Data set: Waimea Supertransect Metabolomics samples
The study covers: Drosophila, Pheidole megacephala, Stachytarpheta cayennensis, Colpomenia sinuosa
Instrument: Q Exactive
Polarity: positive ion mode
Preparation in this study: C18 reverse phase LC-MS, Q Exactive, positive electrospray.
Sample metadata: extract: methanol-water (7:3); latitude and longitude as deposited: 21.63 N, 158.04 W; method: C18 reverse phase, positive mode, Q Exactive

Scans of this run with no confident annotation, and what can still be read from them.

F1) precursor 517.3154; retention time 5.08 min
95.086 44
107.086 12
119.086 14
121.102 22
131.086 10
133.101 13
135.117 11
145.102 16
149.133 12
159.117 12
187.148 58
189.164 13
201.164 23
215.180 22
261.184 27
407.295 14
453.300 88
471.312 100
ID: Mass differences fit CH2O2 to 471.312, CH2O2 + H2O to 453.300. Ion formula probably C30H45O7+.

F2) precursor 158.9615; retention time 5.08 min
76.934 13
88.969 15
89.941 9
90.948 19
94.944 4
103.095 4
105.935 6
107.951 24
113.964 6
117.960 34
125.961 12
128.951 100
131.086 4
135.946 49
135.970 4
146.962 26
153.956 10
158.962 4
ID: Reads as inorganic or metal-containing ion.

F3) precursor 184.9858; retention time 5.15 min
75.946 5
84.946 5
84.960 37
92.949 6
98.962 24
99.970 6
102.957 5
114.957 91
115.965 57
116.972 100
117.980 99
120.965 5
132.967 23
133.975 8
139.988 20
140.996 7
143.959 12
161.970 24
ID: Reads as inorganic or metal-containing ion.

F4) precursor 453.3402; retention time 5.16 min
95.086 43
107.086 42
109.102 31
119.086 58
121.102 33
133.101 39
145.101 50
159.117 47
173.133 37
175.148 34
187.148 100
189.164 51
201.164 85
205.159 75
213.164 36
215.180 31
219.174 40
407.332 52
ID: Small ions: 173.133 C13H17+, 159.117 C12H15+, 145.101 C11H13+, 133.101 C10H13+, 121.102 C9H13+, 119.086 C9H11+, 107.086 C8H11+, 95.086 C7H11+. Formula candidates: C27H49O3S+ (score 0.89, explains 95%).

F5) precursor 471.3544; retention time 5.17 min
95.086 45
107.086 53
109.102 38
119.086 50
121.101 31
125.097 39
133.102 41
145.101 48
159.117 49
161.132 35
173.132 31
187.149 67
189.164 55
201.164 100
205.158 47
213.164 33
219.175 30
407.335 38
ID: Small ions: 159.117 C12H15+, 145.101 C11H13+, 133.102 C10H13+, 125.097 C8H13O+, 119.086 C9H11+, 109.102 C8H13+, 107.086 C8H11+, 95.086 C7H11+. Formula candidates: C24H47N4O5+ (score 0.84, explains 91%). If right, neutral C24H46N4O5, [M+H]+.

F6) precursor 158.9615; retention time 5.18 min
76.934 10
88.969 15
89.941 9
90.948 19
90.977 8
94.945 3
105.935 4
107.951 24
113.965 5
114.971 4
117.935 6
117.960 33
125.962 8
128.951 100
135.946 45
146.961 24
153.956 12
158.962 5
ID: Reads as inorganic or metal-containing ion.

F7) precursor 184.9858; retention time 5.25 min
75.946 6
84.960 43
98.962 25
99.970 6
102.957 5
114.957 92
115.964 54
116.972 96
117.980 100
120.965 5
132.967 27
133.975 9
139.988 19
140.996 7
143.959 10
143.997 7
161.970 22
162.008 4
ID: Reads as inorganic or metal-containing ion.

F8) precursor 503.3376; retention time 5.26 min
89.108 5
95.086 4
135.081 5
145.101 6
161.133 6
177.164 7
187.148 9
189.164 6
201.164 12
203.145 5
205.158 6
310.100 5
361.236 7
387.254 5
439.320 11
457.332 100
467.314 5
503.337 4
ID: Likely Medicagenic acid, CC1(C)CCC2(C(=O)O)CCC3(C)C(=CCC4C5(C)CC(O)C(O)C(C)(C(=O)O)C5CCC43C)C2C1 or a close isomer (C30H46O6, [M+H]+).
Chance of each structure for C30H46O6 [M+H]+: 0.48 Medicagenic acid, CC1(C)CCC2(C(=O)O)CCC3(C)C(=CCC4C5(C)CC(O)C(O)C(C)(C(=O)O)C5CCC43C)C2C1; 0.25 ilexgeninA, CC1CCC2(C(=O)O)CCC3(C)C(=CCC4C5(C)CCC(O)C(C)(C(=O)O)C5CCC43C)C2C1(C)O; 0.12 CC1CCC2(C(=O)O)CCC3(C(=O)O)C(=CCC4C5(C)CC(O)C(O)C(C)(C)C5CCC43C)C2C1C; 0.15 something else

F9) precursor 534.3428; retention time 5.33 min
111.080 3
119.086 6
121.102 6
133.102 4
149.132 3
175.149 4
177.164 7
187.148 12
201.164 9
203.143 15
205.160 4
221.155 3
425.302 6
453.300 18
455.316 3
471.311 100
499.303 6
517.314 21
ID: Ion formula probably C30H48NO7+.

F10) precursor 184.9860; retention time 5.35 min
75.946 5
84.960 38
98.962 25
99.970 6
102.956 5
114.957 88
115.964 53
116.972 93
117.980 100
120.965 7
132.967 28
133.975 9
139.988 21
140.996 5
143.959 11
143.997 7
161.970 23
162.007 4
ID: Reads as inorganic or metal-containing ion.

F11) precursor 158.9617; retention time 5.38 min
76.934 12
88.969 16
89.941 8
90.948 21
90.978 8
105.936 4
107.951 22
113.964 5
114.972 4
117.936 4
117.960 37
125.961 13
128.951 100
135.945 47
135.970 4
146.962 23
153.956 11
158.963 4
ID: Reads as inorganic or metal-containing ion.

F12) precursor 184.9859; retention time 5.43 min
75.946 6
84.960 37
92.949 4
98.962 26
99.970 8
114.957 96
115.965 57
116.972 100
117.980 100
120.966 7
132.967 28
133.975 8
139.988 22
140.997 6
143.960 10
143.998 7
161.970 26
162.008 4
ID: Reads as inorganic or metal-containing ion.

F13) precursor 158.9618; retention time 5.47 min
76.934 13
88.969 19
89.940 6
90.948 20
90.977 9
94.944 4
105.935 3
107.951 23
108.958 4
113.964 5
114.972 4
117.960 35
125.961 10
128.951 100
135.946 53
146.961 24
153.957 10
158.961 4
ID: Reads as inorganic or metal-containing ion.

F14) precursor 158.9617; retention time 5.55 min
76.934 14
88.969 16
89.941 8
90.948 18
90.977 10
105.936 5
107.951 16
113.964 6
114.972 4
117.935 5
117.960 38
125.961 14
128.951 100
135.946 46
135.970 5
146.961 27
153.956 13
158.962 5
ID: Reads as inorganic or metal-containing ion.

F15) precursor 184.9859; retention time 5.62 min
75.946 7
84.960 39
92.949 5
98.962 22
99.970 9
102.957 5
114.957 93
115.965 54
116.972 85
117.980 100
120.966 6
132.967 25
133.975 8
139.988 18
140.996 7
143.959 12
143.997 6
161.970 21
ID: Reads as inorganic or metal-containing ion.

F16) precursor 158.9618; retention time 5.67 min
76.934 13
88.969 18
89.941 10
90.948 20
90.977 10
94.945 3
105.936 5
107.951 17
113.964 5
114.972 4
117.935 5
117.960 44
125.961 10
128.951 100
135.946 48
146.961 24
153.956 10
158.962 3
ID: Reads as inorganic or metal-containing ion.

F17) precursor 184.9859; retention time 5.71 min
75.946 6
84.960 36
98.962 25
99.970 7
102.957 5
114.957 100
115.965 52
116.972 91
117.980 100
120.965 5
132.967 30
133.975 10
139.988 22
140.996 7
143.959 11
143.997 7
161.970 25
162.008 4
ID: Reads as inorganic or metal-containing ion.

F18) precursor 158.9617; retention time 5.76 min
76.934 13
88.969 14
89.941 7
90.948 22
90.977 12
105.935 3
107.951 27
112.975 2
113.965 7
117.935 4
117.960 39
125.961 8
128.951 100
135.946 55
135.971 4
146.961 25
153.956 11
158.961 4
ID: Reads as inorganic or metal-containing ion.

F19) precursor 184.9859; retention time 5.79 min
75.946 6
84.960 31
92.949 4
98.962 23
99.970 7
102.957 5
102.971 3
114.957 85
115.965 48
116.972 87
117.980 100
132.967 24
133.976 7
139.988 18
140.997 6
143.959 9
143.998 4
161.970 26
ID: Reads as inorganic or metal-containing ion.

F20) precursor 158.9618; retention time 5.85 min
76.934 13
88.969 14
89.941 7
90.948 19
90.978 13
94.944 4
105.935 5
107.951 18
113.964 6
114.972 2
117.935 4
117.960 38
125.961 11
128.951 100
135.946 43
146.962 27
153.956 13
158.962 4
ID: Reads as inorganic or metal-containing ion.

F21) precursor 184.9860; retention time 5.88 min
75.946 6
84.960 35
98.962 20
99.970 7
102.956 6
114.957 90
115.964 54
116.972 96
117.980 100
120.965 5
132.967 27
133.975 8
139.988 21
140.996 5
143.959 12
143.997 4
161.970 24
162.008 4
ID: Reads as inorganic or metal-containing ion.

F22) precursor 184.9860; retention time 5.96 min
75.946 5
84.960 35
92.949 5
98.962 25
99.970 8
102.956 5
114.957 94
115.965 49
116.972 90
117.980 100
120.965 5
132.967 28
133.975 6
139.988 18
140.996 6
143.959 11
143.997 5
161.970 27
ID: Reads as inorganic or metal-containing ion.

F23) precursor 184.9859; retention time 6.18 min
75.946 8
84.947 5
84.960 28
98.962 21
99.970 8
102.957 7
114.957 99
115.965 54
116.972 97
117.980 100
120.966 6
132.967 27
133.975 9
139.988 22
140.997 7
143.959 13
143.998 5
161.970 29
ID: Reads as inorganic or metal-containing ion.

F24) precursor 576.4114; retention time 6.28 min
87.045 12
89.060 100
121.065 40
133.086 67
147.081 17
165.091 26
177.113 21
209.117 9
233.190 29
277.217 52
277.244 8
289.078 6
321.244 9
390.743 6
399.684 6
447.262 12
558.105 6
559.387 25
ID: Mass differences fit NH3 to 559.387. Tentatively Anapoe-X-114, CC(C)(C)CC(C)(C)c1ccc(OCCOCCOCCOCCOCCOCCOCCOCCO)cc1 (C30H54O9, [M+NH4]+).
Chance of each structure for C30H54O9 [M+NH4]+: 0.51 Anapoe-X-114, CC(C)(C)CC(C)(C)c1ccc(OCCOCCOCCOCCOCCOCCOCCOCCO)cc1; 0.11 CCCCCCCCc1ccc(OCCOCCOCCOCCOCCOCCOCCOCCO)cc1; 0.38 something else

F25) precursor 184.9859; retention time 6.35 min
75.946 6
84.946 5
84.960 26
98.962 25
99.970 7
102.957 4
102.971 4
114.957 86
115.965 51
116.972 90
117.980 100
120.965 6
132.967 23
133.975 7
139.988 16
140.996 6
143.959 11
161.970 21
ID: Reads as inorganic or metal-containing ion.
